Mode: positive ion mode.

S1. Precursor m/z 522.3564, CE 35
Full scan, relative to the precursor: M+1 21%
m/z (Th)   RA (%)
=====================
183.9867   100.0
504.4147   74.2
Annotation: Best ion formula, uncertain: C26H53NO7P+. This scan alone may not settle the call. Observed at 90.0 min.

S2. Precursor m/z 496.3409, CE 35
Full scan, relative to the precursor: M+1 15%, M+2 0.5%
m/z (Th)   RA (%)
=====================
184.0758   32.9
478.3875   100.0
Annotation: Best ion formula, uncertain: C24H51NO7P+. This scan alone may not settle the call. Much of the strong signal is not assigned to this ion. Observed at 90.1 min.

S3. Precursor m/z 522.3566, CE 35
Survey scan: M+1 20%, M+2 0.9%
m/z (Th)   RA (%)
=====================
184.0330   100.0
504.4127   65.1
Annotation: Best ion formula, uncertain: C26H53NO7P+. This scan alone may not settle the call. Much of the strong signal is not assigned to this ion. Observed at 90.1 min.

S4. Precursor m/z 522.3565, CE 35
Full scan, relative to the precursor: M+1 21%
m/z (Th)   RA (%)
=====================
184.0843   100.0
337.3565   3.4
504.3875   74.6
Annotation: Best ion formula, uncertain: C26H53NO7P+. This scan alone may not settle the call. Observed at 90.1 min.

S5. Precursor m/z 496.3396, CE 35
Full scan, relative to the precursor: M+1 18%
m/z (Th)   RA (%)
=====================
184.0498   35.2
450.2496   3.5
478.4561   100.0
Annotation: Best ion formula, uncertain: C24H51NO7P+. Much of the strong signal is not assigned to this ion. Observed at 90.4 min.

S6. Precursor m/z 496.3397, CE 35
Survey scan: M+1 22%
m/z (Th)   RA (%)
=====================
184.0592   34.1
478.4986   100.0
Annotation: Best ion formula, uncertain: C24H51NO7P+. This scan alone may not settle the call. Much of the strong signal is not assigned to this ion. Observed at 90.5 min.

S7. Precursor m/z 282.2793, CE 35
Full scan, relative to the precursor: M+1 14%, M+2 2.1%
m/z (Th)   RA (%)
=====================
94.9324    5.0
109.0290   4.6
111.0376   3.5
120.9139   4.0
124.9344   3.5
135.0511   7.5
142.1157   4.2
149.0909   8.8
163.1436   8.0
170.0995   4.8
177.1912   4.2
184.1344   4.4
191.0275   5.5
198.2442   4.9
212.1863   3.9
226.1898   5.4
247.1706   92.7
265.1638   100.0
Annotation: Best ion formula, uncertain: C18H36NO+. This scan alone may not settle the call. Much of the strong signal is not assigned to this ion. Observed at 90.7 min.

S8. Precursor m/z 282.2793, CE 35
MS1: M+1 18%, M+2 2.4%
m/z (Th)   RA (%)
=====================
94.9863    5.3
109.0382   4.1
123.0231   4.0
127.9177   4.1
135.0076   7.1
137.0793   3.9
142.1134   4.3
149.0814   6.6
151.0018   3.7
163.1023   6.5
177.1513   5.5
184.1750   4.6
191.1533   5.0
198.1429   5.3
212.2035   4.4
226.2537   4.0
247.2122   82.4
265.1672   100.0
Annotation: Best ion formula, uncertain: C18H36NO+. This scan alone may not settle the call. Much of the strong signal is not assigned to this ion. Observed at 90.7 min.

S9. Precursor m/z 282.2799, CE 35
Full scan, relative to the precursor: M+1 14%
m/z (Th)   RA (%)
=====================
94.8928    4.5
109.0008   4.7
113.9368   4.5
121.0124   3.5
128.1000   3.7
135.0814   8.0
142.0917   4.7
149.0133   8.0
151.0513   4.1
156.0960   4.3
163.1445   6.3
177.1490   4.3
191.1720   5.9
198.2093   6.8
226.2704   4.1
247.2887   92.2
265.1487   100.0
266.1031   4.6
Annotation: Best ion formula, uncertain: C18H36NO+. This scan alone may not settle the call. Much of the strong signal is not assigned to this ion. Observed at 91.5 min.

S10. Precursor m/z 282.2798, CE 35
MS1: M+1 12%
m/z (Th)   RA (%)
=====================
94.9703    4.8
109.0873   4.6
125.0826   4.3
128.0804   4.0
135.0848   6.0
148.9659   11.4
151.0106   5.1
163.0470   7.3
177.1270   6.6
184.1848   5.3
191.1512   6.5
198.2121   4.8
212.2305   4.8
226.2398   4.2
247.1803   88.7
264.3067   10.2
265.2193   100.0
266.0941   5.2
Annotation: Best ion formula, uncertain: C18H36NO+. This scan alone may not settle the call. Much of the strong signal is not assigned to this ion. Observed at 91.6 min.

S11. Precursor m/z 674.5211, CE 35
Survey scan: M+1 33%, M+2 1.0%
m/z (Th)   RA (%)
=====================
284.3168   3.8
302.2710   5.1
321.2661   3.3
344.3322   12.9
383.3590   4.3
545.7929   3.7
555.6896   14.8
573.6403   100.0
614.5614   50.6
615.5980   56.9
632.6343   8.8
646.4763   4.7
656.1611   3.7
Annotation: Likely inorganic or metal-containing ion. Observed at 92.4 min.

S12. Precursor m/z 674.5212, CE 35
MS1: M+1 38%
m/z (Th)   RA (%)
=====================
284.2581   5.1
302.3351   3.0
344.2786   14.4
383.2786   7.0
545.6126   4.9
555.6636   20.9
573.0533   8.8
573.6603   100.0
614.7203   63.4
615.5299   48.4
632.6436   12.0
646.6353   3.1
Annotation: Likely inorganic or metal-containing ion. Observed at 92.4 min.

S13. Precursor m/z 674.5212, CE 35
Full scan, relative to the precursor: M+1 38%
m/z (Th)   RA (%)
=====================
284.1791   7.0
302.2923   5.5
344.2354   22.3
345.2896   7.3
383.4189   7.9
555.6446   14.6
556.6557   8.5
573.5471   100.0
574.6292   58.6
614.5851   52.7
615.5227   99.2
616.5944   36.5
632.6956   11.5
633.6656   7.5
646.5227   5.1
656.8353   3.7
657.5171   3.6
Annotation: Likely inorganic or metal-containing ion. Observed at 92.4 min.

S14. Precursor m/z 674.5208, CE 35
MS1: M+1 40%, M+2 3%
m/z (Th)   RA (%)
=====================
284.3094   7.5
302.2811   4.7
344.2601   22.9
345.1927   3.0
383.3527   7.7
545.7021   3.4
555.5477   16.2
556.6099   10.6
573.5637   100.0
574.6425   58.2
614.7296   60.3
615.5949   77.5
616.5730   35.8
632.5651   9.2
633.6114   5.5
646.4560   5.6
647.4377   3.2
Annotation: Likely inorganic or metal-containing ion. Observed at 92.5 min.

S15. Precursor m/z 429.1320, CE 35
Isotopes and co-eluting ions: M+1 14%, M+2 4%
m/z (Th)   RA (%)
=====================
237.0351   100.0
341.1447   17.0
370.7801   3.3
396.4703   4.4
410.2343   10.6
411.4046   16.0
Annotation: Formula: undetermined. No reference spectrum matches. Observed at 93.2 min.

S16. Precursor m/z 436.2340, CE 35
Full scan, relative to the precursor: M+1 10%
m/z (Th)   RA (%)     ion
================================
165.0190   6.8
193.0596   100.0      C7H7N5O2+•
237.9349   3.5
417.4545   7.1
Annotation: Best ion formula, uncertain: C24H30N5O3+. Observed at 93.4 min.

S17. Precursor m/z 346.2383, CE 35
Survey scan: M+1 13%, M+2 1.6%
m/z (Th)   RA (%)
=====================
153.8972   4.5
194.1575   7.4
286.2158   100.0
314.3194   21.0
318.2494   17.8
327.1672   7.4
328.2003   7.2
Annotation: Formula candidates: C21H32NO3+ 0.19. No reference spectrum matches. Observed at 93.9 min.

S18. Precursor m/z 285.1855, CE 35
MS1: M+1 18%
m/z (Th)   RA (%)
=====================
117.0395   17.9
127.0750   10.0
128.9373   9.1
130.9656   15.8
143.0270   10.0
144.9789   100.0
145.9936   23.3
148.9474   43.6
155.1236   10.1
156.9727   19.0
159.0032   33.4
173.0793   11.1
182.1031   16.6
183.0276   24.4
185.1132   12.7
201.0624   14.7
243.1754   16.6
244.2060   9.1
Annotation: Precursor loses C2H2O to 243.1754. Formula: undetermined. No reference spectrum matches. Observed at 95.5 min.

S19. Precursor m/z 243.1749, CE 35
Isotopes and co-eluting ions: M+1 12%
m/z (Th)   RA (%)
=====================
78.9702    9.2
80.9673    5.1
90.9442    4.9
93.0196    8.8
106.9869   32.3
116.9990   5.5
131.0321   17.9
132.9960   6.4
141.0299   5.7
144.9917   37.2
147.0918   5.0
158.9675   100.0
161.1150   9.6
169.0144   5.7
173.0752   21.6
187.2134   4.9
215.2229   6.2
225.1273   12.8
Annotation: Formula: undetermined. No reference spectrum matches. Observed at 95.5 min.

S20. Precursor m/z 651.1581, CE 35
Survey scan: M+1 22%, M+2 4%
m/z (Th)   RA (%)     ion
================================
271.1552   100.0      C14H23O5+
433.2172   5.4
475.1940   3.2
519.1551   66.2
565.2643   4.6
632.2831   4.8
633.1915   10.3
Annotation: Best ion formula, uncertain: C29H31O17+. This scan alone may not settle the call. Observed at 95.7 min.

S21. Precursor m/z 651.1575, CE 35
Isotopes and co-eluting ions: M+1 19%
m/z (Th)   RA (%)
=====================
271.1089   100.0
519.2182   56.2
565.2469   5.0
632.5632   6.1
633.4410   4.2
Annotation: Composition C29H31O17+; not identified further. This scan alone may not settle the call. Much of the strong signal is not assigned to this ion. Observed at 95.8 min.

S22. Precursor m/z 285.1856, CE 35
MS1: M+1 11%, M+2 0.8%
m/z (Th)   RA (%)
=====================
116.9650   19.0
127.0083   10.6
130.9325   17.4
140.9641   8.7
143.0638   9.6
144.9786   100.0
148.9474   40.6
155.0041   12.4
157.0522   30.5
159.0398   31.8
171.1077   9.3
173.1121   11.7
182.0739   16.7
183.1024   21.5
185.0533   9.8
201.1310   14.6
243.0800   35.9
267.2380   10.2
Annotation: Best ion formula, uncertain: C19H25O2+. This scan alone may not settle the call. Much of the strong signal is not assigned to this ion. Observed at 95.8 min.

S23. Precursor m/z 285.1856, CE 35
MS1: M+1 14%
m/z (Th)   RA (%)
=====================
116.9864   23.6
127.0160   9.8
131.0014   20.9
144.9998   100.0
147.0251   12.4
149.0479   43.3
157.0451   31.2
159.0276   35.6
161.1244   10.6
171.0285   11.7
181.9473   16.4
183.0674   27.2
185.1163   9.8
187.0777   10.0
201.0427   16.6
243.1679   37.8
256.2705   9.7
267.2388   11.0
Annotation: Best ion formula, uncertain: C19H25O2+. This scan alone may not settle the call. Much of the strong signal is not assigned to this ion. Observed at 95.8 min.

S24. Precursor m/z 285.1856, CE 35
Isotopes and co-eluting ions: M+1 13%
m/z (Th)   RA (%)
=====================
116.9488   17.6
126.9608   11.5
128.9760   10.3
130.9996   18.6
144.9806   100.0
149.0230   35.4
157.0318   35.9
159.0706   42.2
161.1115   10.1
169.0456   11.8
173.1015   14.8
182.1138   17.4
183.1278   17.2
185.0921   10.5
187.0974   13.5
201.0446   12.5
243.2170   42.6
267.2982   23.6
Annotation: Best ion formula, uncertain: C19H25O2+. This scan alone may not settle the call. Much of the strong signal is not assigned to this ion. Observed at 95.9 min.

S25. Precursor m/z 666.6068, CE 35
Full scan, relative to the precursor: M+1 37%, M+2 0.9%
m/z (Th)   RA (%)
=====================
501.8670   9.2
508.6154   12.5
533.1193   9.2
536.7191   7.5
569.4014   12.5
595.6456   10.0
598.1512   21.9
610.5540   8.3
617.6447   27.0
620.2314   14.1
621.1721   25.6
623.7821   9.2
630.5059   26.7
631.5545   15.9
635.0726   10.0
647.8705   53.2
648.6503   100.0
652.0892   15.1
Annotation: Likely inorganic or metal-containing ion. Observed at 96.1 min.

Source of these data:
Listed for the study as a whole: Petroselinum crispum, blank sample
Acquired on: LTQ-FT (Thermo Fisher Scientific)
Sample: treatment: cultivation shelf grown; tissue: root; organism: Petroselinum crispum; cultivar: Paramount
Title: LC-MS analysis of parsley
